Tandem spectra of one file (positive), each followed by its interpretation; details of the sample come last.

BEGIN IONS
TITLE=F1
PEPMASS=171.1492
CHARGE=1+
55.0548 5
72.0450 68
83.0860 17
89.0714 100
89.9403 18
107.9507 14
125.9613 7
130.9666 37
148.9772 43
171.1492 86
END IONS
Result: Fragments with one fitting formula: 89.0714 C3H9N2O+, 83.0860 C6H11+, 72.0450 C3H6NO+, 55.0548 C4H7+. RT 115 s.

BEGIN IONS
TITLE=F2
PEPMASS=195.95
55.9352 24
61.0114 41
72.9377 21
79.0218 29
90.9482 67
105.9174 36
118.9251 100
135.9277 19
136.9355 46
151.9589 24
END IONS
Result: Reads as inorganic or metal-containing ion. RT 115 s.

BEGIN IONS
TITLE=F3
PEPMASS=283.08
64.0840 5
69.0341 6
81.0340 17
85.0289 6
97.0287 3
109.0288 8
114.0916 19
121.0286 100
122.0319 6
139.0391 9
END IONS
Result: Fragments with one fitting formula: 139.0391 C7H7O3+, 109.0288 C6H5O2+, 85.0289 C4H5O2+, 81.0340 C5H5O+, 69.0341 C4H5O+. RT 116 s.

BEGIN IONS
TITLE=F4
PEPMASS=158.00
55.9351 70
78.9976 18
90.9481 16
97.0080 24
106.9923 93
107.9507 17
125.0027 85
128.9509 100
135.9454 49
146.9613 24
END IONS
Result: Reads as inorganic or metal-containing ion. RT 116 s.

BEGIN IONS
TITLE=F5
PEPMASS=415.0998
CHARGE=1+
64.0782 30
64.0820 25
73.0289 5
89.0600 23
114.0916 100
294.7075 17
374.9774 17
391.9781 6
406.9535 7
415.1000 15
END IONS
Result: Fragments with one fitting formula: 114.0916 C6H12NO+, 89.0600 C4H9O2+, 73.0289 C3H5O2+. RT 116 s.

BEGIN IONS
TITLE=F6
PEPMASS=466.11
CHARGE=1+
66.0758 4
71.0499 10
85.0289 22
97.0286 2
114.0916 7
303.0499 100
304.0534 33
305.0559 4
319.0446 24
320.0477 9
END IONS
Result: Fragments with one fitting formula: 114.0916 C6H12NO+, 85.0289 C4H5O2+. RT 116 s.

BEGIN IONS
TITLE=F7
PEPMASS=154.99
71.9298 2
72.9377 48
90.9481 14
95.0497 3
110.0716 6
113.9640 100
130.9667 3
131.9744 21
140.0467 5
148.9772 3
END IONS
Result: Reads as inorganic or metal-containing ion. RT 116 s.

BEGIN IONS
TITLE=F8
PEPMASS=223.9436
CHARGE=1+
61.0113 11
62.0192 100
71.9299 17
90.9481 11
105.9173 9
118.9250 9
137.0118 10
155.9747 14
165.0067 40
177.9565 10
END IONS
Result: Reads as inorganic or metal-containing ion. RT 117 s.

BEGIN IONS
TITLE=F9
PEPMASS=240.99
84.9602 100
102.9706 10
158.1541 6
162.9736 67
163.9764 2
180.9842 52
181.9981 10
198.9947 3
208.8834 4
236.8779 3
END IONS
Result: Reads as inorganic or metal-containing ion. RT 117 s.

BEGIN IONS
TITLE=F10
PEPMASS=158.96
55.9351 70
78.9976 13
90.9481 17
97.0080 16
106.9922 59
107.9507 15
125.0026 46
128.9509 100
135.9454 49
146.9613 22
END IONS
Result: Reads as inorganic or metal-containing ion. RT 118 s.

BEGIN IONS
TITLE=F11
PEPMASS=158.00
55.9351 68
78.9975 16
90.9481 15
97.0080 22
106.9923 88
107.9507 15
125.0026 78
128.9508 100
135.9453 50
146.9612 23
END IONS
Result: Reads as inorganic or metal-containing ion. RT 119 s.

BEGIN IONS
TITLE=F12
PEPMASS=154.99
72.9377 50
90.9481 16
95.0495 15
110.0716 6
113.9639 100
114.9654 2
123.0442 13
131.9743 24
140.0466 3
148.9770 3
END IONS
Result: Reads as inorganic or metal-containing ion. RT 119 s.

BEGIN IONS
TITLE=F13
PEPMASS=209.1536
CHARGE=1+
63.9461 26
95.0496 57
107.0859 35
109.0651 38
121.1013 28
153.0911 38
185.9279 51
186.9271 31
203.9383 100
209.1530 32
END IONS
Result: Fragments with one fitting formula: 109.0651 C7H9O+, 107.0859 C8H11+, 95.0496 C6H7O+. RT 120 s.

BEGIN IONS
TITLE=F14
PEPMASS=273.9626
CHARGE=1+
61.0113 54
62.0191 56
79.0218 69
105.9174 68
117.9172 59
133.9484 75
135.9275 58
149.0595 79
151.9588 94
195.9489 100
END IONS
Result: Reads as inorganic or metal-containing ion. RT 121 s.

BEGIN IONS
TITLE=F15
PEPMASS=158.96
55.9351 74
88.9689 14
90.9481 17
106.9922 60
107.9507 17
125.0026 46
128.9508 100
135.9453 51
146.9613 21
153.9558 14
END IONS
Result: Reads as inorganic or metal-containing ion. RT 122 s.

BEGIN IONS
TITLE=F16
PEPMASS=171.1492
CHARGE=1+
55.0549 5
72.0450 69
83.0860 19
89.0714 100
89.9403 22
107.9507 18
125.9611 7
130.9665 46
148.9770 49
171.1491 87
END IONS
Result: Fragments with one fitting formula: 89.0714 C3H9N2O+, 83.0860 C6H11+, 72.0450 C3H6NO+. RT 122 s.

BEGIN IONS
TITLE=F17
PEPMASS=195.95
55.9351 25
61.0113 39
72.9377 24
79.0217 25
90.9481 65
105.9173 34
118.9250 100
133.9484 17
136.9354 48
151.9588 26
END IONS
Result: Reads as inorganic or metal-containing ion. RT 122 s.

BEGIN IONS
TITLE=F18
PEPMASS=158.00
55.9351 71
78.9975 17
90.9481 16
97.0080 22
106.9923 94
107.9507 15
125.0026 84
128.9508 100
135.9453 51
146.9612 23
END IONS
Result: Reads as inorganic or metal-containing ion. RT 123 s.

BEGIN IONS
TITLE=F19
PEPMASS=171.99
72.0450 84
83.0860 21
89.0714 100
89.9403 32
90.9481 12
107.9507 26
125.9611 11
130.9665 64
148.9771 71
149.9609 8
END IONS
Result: Reads as inorganic or metal-containing ion. RT 123 s.

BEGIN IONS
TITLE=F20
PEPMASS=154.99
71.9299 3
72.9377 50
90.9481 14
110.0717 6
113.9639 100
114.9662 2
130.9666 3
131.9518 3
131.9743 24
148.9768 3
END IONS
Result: Reads as inorganic or metal-containing ion. RT 123 s.

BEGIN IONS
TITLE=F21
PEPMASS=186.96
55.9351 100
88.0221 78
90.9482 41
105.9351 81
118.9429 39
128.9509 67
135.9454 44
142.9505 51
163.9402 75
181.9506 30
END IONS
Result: Reads as inorganic or metal-containing ion. RT 123 s.

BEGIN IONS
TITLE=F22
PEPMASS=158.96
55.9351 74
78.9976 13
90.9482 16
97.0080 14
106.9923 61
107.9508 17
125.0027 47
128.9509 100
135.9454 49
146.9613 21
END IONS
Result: Reads as inorganic or metal-containing ion. RT 125 s.

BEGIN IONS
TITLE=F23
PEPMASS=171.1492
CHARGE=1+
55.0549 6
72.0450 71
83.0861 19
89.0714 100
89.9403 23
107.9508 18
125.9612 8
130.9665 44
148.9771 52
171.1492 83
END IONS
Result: Fragments with one fitting formula: 89.0714 C3H9N2O+, 83.0861 C6H11+, 72.0450 C3H6NO+. RT 126 s.

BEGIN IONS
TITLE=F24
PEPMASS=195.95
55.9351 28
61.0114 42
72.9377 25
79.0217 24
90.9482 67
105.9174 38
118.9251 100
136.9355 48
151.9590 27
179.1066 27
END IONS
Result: Reads as inorganic or metal-containing ion. RT 126 s.

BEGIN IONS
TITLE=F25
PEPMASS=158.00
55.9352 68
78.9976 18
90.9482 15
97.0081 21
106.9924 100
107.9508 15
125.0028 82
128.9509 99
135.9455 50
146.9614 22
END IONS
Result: Reads as inorganic or metal-containing ion. RT 126 s.

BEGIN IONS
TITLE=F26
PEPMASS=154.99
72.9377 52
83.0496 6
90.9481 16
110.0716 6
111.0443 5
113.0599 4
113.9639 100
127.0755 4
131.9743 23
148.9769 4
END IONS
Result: Reads as inorganic or metal-containing ion. RT 128 s.

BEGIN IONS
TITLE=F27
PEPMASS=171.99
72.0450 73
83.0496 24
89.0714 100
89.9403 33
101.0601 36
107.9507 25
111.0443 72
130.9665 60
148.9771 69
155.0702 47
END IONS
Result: Reads as inorganic or metal-containing ion. This scan alone may not settle the call. RT 128 s.

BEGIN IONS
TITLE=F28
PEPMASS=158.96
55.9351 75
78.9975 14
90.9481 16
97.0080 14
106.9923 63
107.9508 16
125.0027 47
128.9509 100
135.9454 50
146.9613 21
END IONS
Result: Reads as inorganic or metal-containing ion. RT 128 s.

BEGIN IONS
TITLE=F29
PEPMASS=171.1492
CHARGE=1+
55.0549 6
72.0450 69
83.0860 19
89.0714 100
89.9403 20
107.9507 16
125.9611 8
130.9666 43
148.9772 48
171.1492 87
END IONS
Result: Fragments with one fitting formula: 89.0714 C3H9N2O+, 83.0860 C6H11+, 72.0450 C3H6NO+. RT 129 s.

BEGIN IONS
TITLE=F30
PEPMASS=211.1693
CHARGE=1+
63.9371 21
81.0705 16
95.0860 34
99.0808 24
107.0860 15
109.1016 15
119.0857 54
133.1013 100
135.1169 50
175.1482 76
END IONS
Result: Fragments with one fitting formula: 109.1016 C8H13+, 107.0860 C8H11+, 99.0808 C6H11O+, 95.0860 C7H11+, 81.0705 C6H9+. RT 129 s.

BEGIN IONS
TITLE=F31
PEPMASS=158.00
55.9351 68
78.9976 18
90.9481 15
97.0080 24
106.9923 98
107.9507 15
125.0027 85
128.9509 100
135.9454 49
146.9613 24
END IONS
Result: Reads as inorganic or metal-containing ion. RT 130 s.

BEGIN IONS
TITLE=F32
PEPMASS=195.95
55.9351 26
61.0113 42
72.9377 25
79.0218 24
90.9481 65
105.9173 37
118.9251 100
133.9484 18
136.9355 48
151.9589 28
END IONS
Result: Reads as inorganic or metal-containing ion. RT 130 s.

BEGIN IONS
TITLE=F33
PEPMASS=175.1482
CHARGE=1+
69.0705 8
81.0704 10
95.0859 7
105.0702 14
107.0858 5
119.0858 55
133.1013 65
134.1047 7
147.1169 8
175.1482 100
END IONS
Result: Fragments with one fitting formula: 147.1169 C11H15+, 119.0858 C9H11+, 107.0858 C8H11+, 105.0702 C8H9+, 95.0859 C7H11+, 81.0704 C6H9+, 69.0705 C5H9+. RT 132 s.

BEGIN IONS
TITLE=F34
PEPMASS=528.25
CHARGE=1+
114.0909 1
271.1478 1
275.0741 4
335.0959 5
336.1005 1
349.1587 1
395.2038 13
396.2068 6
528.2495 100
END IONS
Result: Unassigned. RT 132 s.

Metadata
Species: Euphorbiaceae
Instrument: Q-Exactive Plus
Preparation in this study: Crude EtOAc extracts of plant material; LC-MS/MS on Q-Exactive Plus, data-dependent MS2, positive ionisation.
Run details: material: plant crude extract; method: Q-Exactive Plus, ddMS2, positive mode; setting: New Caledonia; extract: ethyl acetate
Title: New Caledonian Euphorbiaceae part2
